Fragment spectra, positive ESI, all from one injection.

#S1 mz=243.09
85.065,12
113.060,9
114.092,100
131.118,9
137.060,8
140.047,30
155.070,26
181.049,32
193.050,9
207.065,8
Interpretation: By mass alone: 131.118 C6H15N2O+, 114.092 C6H12NO+, 113.060 C6H9O2+, 85.065 C5H9O+. No formula scored well. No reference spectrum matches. Observed at 73 s.

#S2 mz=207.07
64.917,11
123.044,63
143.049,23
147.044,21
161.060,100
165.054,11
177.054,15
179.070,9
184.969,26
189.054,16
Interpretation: No formula scored well. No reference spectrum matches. Observed at 65 s.

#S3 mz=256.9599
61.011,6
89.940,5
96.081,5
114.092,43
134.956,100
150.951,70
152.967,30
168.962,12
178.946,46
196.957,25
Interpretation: Likely inorganic or metal-containing ion. Observed at 58 s.

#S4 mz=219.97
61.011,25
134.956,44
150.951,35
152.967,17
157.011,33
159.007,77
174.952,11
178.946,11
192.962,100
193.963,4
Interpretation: Likely inorganic or metal-containing ion. Observed at 58 s.

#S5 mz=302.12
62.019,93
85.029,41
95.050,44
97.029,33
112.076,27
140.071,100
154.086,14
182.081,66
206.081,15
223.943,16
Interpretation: By mass alone: 140.071 C7H10NO2+, 112.076 C6H10NO+, 97.029 C5H5O2+, 95.050 C6H7O+, 85.029 C4H5O2+. No formula scored well. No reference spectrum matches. Observed at 73 s.

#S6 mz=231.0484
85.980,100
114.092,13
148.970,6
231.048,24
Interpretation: Likely inorganic or metal-containing ion. A better scan would help confirm this. Observed at 59 s.

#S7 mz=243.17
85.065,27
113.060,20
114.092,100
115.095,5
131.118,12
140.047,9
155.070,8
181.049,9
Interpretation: By mass alone: 155.070 C8H11O3+, 131.118 C6H15N2O+, 114.092 C6H12NO+, 113.060 C6H9O2+, 85.065 C5H9O+. No formula scored well. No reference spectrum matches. Observed at 73 s.

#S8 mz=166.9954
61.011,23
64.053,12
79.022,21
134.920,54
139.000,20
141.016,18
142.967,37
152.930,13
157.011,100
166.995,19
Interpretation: No formula scored well. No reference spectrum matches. Observed at 69 s.

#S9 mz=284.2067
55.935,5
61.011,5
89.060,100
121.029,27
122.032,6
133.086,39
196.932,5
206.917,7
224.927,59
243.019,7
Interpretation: No formula scored well. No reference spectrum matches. Observed at 67 s.

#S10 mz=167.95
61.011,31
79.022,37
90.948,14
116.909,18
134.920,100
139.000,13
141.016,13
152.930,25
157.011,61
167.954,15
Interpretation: Likely inorganic or metal-containing ion. Observed at 65 s.

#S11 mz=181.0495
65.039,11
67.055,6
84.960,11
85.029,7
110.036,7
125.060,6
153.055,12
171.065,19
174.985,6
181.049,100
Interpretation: By mass alone: 153.055 C8H9O3+, 125.060 C7H9O2+, 85.029 C4H5O2+, 67.055 C5H7+, 65.039 C5H5+. No formula scored well. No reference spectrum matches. Observed at 70 s.

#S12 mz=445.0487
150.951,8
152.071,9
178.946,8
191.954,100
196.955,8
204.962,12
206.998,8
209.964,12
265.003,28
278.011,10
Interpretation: Likely inorganic or metal-containing ion. Observed at 61 s.

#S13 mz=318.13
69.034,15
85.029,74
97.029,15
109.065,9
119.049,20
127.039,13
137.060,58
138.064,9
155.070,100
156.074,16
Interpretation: By mass alone: 155.070 C8H11O3+, 127.039 C6H7O3+, 109.065 C7H9O+, 97.029 C5H5O2+, 85.029 C4H5O2+, 69.034 C4H5O+. No formula scored well. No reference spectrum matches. Observed at 57 s.

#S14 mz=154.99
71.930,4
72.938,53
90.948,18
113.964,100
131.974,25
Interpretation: Likely inorganic or metal-containing ion. Observed at 54 s.

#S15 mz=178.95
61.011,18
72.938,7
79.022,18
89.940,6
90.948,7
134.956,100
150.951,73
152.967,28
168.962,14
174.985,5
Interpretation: Likely inorganic or metal-containing ion. Observed at 58 s.

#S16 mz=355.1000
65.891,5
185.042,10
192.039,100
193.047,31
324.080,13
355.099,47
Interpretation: No formula scored well. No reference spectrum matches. Observed at 54 s.

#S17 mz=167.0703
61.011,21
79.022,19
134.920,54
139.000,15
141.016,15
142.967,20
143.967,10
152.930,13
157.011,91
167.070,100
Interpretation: No formula scored well. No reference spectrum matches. Observed at 69 s.

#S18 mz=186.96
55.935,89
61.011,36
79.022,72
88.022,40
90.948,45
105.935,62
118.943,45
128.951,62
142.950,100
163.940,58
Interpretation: Likely inorganic or metal-containing ion. Observed at 53 s.

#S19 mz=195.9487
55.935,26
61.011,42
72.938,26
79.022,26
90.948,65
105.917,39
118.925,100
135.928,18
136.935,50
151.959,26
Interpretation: Likely inorganic or metal-containing ion. Observed at 65 s.

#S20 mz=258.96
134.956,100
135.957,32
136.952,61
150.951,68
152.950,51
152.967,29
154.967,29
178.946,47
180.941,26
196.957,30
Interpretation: Likely inorganic or metal-containing ion. Observed at 53 s.

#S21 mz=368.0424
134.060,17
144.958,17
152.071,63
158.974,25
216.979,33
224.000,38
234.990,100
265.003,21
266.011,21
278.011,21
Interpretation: Likely iron adduct ion: FeC14H18NO7+. Observed at 61 s.

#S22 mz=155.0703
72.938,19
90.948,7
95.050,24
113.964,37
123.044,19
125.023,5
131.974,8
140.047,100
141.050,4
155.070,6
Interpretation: By mass alone: 123.044 C7H7O2+, 95.050 C6H7O+. No formula scored well. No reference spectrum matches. Observed at 71 s.

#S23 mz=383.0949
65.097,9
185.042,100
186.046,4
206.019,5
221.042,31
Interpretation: No formula scored well. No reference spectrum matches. Observed at 70 s.

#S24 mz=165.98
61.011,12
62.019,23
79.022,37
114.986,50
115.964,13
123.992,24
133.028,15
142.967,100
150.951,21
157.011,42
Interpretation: Likely inorganic or metal-containing ion. A better scan would help confirm this. Observed at 54 s.

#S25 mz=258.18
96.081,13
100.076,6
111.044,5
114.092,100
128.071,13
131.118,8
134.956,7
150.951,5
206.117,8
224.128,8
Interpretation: By mass alone: 131.118 C6H15N2O+, 128.071 C6H10NO2+, 114.092 C6H12NO+, 111.044 C6H7O2+, 100.076 C5H10NO+, 96.081 C6H10N+. No formula scored well. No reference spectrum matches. Observed at 57 s.

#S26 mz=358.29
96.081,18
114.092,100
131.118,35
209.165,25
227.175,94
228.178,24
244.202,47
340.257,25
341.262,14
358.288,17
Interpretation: Likely formula C18H36N4O3 ([M+H]+, ion C18H37N4O3+). The selected precursor is its M+1 isotope peak. Observed at 68 s.

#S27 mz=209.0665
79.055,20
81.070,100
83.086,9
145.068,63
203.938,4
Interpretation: No formula scored well. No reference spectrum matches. Observed at 59 s.

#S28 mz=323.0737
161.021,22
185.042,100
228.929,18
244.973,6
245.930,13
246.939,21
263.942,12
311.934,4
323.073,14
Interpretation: No formula scored well. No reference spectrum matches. Observed at 60 s.

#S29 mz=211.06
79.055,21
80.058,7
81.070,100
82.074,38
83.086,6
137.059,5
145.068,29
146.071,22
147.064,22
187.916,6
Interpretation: By mass alone: 146.071 C8H8N3+, 83.086 C6H11+, 81.070 C6H9+, 79.055 C6H7+. No formula scored well. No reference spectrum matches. Observed at 60 s.

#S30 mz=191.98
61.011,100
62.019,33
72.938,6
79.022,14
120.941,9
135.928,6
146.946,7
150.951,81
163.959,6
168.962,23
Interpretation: Likely inorganic or metal-containing ion. Observed at 53 s.

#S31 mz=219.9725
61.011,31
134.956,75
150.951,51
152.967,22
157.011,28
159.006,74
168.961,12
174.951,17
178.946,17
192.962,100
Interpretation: Likely inorganic or metal-containing ion. Observed at 54 s.

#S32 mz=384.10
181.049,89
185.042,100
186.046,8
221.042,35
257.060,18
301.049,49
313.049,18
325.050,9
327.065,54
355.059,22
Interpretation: No formula scored well. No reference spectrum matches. Observed at 71 s.

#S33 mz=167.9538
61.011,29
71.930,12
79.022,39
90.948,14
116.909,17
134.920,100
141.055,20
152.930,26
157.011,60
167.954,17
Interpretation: Likely iron adduct ion: FeC2H8O3S+. Observed at 57 s.

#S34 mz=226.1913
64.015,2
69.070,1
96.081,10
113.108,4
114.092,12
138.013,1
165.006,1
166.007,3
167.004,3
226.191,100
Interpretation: By mass alone: 114.092 C6H12NO+, 113.108 C6H13N2+, 96.081 C6H10N+, 69.070 C5H9+. No formula scored well. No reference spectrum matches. Observed at 64 s.

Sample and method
Source: Euphorbiaceae
MS platform: Q-Exactive Plus
Preparation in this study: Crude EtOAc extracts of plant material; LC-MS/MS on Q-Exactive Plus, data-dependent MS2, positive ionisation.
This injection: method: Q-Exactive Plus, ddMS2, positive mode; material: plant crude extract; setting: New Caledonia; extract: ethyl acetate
Data set: New Caledonian Euphorbiaceae part2
MassIVE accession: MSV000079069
